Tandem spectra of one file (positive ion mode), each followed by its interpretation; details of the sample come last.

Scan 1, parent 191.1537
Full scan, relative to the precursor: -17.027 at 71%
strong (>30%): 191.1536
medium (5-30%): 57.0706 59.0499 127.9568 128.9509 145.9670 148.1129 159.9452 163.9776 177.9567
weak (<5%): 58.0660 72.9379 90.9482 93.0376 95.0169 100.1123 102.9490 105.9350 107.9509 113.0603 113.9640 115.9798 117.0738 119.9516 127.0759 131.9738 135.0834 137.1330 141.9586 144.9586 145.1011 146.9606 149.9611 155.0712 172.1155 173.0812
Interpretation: Low-mass fragments fit 148.1129 C10H14N+, 145.1011 C11H13+, 137.1330 C10H17+, 100.1123 C6H14N+, 58.0660 C3H8N+, 57.0706 C4H9+. Eluted at 366 s. Collision energy 30.

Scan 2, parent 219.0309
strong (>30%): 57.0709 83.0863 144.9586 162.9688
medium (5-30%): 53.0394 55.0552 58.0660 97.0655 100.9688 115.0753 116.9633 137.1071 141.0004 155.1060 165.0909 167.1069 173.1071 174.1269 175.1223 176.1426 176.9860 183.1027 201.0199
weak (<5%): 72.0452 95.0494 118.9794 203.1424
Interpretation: Reads as iron adduct ion (FeC7H15O4+). Eluted at 369 s. Collision energy 30.

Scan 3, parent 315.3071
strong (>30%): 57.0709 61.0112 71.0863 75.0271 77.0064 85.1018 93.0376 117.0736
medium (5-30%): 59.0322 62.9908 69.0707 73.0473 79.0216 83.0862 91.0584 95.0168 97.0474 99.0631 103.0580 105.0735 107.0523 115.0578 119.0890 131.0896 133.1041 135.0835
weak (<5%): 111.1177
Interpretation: Low-mass fragments fit 85.1018 C6H13+, 83.0862 C6H11+, 71.0863 C5H11+, 69.0707 C5H9+. Eluted at 372 s. Collision energy 30.

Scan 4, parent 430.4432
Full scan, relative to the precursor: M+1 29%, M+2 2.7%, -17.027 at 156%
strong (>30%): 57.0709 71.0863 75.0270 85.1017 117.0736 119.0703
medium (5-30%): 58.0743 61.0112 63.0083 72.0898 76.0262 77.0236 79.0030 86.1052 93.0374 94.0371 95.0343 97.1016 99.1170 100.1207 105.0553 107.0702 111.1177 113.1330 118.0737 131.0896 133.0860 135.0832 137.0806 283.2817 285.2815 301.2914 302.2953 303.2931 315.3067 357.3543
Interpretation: Low-mass fragments fit 119.0703 C5H11O3+, 113.1330 C8H17+, 111.1177 C8H15+, 107.0702 C4H11O3+, 105.0553 C4H9O3+, 99.1170 C7H15+, 97.1016 C7H13+, 85.1017 C6H13+, 77.0236 C2H5O3+, 71.0863 C5H11+. Eluted at 364 s. Collision energy 30.

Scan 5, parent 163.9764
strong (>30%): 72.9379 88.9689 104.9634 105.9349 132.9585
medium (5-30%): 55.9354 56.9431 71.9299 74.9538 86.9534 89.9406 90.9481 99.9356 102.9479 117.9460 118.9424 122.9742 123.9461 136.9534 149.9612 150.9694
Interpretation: Likely inorganic or metal-containing ion. Eluted at 367 s. Collision energy 30.

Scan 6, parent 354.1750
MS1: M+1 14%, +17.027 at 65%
strong (>30%): 160.0602 [C6H10NO4+]
medium (5-30%): 114.0554 [C5H8NO2+]
Interpretation: Tentatively O=C(O)COCC(=O)NCCOCCOCCOCCOCCO (C14H27NO9, [M+H]+). Likely class: Carboxylic acids and derivatives. Eluted at 366 s. Collision energy 30.
Possible structures for C14H27NO9 [M+H]+ (probability): O=C(O)COCC(=O)NCCOCCOCCOCCOCCO 0.51 | none of these 0.49

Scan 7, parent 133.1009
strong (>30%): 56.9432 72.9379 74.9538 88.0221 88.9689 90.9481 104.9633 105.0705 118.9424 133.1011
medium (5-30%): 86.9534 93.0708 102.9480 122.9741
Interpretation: Likely inorganic or metal-containing ion. Eluted at 370 s. Collision energy 30.

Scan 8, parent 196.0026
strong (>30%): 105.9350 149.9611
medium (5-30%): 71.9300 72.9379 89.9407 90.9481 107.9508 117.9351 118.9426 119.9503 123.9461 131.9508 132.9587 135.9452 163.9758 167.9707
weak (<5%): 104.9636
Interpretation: Likely inorganic or metal-containing ion. Eluted at 372 s. Collision energy 30.

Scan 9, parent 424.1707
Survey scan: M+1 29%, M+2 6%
strong (>30%): 84.0454 [C4H6NO+] 120.0811 [C8H10N+] 166.0870 [C9H12NO2+] 195.0753 213.0876 [C9H13N2O4+] 231.0965
medium (5-30%): 102.0552 [C4H8NO2+] 129.0662 [C5H9N2O2+] 167.0803 241.0826 [C10H13N2O5+] 259.0900 277.1203 [C14H17N2O4+]
Interpretation: [M+H]+ of C19H25N3O8; a weak lead is Glu-Glu-Phe, NC(CCC(=O)O)C(=O)NC(CCC(=O)O)C(=O)NC(Cc1ccccc1)C(=O)O or something close to it. Likely class: Polypeptides. Eluted at 369 s. Collision energy 30.
Possible structures for C19H25N3O8 [M+H]+ (probability): Glu-Glu-Phe, NC(CCC(=O)O)C(=O)NC(CCC(=O)O)C(=O)NC(Cc1ccccc1)C(=O)O 0.68 | none of these 0.32

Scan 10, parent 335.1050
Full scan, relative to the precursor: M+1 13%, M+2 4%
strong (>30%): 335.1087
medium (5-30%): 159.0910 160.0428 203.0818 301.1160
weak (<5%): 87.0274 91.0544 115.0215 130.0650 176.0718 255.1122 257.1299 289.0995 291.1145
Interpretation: The ion is C16H19N2O4S+. Eluted at 364 s. Collision energy 30.

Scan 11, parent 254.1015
strong (>30%): 57.0710 [C4H9+] 71.0863 [C5H11+] 136.0759 [C8H10NO+] 197.1174 208.0968 [C11H14NO3+]
medium (5-30%): 69.0707 [C5H9+] 85.1019 [C6H13+] 107.0860 [C8H11+] 141.0549 [C7H9O3+] 161.0960 [C11H13O+] 165.0547 [C9H9O3+] 182.0824 [C9H12NO3+] 198.1214
weak (<5%): 72.0899 97.1018 [C7H13+] 109.1015 [C8H13+] 240.9342
Interpretation: [M+H]+ of C12H15NO5; probably N-Lactoyl-tyrosine (N-Lac-Tyr), CC(O)C(=O)NC(Cc1ccc(O)cc1)C(=O)O or a near isomer. Likely class: Carboxylic acids and derivatives. Eluted at 370 s. Collision energy 30.
Possible structures for C12H15NO5 [M+H]+ (probability): N-Lactoyl-tyrosine (N-Lac-Tyr), CC(O)C(=O)NC(Cc1ccc(O)cc1)C(=O)O 0.29 | none of these 0.71

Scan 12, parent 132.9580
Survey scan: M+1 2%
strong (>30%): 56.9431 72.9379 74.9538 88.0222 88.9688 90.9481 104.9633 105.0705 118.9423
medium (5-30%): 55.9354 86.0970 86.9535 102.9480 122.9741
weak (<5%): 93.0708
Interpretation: Likely inorganic or metal-containing ion. Eluted at 365 s. Collision energy 30.

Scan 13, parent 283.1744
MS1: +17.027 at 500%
strong (>30%): 89.0605 [C4H9O2+] 133.0866 [C6H13O3+]
medium (5-30%): 57.0709 [C4H9+] 69.0707 [C5H9+] 71.0863 [C5H11+] 81.0707 [C6H9+] 83.0862 [C6H11+] 85.1018 [C6H13+] 95.0863 [C7H11+] 97.1018 [C7H13+] 254.8844 255.8792
weak (<5%): 61.0112 121.1011 [C9H13+] 135.1176 [C10H15+] 228.8718
Interpretation: Tentatively Hexaethylene glycol, OCCOCCOCCOCCOCCOCCO (C12H26O7, [M+H]+). Eluted at 368 s. Collision energy 30.
Possible structures for C12H26O7 [M+H]+ (probability): Hexaethylene glycol, OCCOCCOCCOCCOCCOCCO 0.58 | none of these 0.42

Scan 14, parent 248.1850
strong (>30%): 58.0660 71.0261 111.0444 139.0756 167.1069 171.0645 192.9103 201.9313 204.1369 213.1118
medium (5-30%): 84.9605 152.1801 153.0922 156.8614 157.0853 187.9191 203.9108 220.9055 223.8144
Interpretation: Ion formula probably C12H26NO4+. This spectrum alone may not be enough to confirm it. Some main peaks are unassigned, so the spectrum may be mixed. Eluted at 369 s. Collision energy 30.

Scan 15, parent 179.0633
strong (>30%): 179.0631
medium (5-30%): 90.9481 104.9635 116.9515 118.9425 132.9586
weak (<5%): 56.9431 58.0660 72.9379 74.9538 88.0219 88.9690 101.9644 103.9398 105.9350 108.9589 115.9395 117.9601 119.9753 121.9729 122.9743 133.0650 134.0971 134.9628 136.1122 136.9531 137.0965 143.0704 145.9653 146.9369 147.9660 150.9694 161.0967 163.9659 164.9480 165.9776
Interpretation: Likely inorganic or metal-containing ion. A better scan would help confirm this. Eluted at 364 s. Collision energy 30.

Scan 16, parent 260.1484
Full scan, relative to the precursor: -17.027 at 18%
strong (>30%): 58.0660 [C3H8N+] 95.0863 [C7H11+] 97.0655 [C6H9O+] 109.1015 [C8H13+] 111.0811 [C7H11O+] 114.0923 [C6H12NO+] 123.0804 [C8H11O+] 137.0965 [C9H13O+] 155.1079 [C9H15O2+] 165.0909 [C10H13O2+] 169.0850 172.1134 185.0808 [C9H13O4+] 225.1125 [C12H17O4+] 227.9387 254.7185
Interpretation: Ion formula probably C12H22NO5+. Eluted at 365 s. Collision energy 30.

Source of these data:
Source: Homo sapiens
Mass spectrometer: Agilent 6545 QTOF
Genotype: KDM2B knockdown (shKDM2B)
Extract: 80% methanol
Strain: MDA-MB-231
Material: breast cancer cells
Run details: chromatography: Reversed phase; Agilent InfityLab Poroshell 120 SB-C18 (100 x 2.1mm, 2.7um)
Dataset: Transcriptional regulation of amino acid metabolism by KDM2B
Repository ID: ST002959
